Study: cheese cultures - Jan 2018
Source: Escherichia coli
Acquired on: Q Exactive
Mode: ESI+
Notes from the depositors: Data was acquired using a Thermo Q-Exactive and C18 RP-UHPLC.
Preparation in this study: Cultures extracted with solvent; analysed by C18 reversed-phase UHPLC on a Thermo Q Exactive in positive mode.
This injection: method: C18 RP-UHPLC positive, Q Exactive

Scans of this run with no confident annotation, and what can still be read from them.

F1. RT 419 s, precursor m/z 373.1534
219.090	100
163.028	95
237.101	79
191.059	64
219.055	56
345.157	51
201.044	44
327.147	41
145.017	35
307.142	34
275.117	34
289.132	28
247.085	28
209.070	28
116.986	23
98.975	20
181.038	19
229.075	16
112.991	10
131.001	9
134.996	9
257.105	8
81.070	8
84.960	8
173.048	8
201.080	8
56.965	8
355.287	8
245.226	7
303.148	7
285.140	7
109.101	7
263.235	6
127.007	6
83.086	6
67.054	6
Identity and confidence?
Likely metal adduct ion. (p = 0.53)

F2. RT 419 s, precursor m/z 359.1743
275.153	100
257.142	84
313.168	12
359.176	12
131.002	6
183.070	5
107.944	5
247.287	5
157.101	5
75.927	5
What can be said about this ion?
Likely metal adduct ion. (p = 0.52)

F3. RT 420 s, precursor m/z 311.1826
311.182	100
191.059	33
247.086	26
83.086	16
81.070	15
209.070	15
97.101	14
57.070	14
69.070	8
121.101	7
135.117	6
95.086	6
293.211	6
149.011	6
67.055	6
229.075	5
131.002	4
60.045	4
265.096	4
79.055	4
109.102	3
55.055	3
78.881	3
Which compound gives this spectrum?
Low-mass fragments fit 135.117 C10H15+, 121.101 C9H13+, 109.102 C8H13+, 97.101 C7H13+, 95.086 C7H11+, 83.086 C6H11+, 81.070 C6H9+, 79.055 C6H7+, 69.070 C5H9+, 67.055 C5H7+, 60.045 C2H6NO+, 57.070 C4H9+, 55.055 C4H7+.

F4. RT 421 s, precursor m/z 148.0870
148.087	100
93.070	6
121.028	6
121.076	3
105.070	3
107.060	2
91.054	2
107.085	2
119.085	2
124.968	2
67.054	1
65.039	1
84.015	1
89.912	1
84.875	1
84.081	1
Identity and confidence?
Composition C8H10N3+; not identified further.

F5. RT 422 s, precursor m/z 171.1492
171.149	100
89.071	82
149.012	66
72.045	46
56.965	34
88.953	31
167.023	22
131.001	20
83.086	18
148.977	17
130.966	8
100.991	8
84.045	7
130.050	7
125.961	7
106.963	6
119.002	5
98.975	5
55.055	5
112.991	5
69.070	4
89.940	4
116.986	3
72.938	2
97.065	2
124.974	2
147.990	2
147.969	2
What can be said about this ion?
[M+H]+ of C9H18N2O; a weak lead is 3-Cyclohexyl-1,1-dimethylurea, CN(C)C(=O)NC1CCCCC1 or something close to it.

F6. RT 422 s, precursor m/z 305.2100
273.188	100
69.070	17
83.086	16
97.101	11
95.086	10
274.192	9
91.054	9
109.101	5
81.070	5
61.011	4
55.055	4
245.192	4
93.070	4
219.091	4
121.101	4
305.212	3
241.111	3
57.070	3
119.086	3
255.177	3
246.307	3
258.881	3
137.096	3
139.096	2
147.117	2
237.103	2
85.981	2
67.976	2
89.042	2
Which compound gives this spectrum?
Best ion formula, uncertain: C19H29O3+. Some main peaks are unassigned, so the spectrum may be mixed.

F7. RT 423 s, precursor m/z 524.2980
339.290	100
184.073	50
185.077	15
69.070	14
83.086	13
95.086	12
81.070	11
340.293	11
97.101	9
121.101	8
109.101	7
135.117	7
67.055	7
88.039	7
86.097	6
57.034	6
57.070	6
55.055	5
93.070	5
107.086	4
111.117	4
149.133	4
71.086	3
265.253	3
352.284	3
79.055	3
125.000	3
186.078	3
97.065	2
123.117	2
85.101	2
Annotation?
C24H47NO9P+; most likely C24H46NO9P as [M+H]+. No structure assigned. (p = 0.91).
Peak assignments: 55.055 = C4H7+; 57.034 = C3H5O+; 57.070 = C4H9+; 67.055 = C5H7+; 69.070 = C5H9+; 81.070 = C6H9+; 83.086 = C6H11+; 86.097 = C5H12N+; 88.039 = C3H6NO2+; 93.070 = C7H9+; 95.086 = C7H11+; 97.101 = C7H13+; 107.086 = C8H11+; 109.101 = C8H13+; 111.117 = C8H15+; 121.101 = C9H13+; 135.117 = C10H15+; 184.073 = C5H15NO4P+; 339.290 = C21H39O3+

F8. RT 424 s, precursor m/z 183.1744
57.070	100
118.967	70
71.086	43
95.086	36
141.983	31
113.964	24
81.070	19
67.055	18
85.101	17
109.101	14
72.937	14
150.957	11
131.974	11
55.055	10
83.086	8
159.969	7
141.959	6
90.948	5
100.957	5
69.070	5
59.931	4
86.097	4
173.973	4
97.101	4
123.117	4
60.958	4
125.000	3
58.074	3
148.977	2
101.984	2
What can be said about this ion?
[M+H-H2O]+ of C12H24O2; probably Dodecanoic acid, CCCCCCCCCCCC(=O)O or a near isomer. (p = 0.71).
Peak assignments: 55.055 = C4H7+; 57.070 = C4H9+; 67.055 = C5H7+; 69.070 = C5H9+; 71.086 = C5H11+; 81.070 = C6H9+; 83.086 = C6H11+; 85.101 = C6H13+ (loss of C6H10O); 95.086 = C7H11+ (loss of C5H12O); 109.101 = C8H13+ (loss of C4H10O)
Chance of each structure for C12H24O2 [M+H-H2O]+: Dodecanoic acid, CCCCCCCCCCCC(=O)O, p=0.71; none of these, p=0.29
